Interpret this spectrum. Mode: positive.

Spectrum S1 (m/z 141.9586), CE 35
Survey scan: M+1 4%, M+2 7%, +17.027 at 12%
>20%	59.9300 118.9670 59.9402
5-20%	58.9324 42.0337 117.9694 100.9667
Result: Reads as inorganic or metal-containing ion. (p = 0.80). It comes off at 13.4 min.

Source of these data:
Organism: Homo sapiens
Acquired on: Thermo Orbitrap Fusion Lumos Tribrid
Sample metadata: material: bone marrow serum; time: day 28 after CAR T infusion; clinical group: leukemia, long-term responder to CD19 CAR T therapy; treatment: CD19 CAR T cell therapy; method: reversed-phase positive; outcome: Long-term responders
Dataset: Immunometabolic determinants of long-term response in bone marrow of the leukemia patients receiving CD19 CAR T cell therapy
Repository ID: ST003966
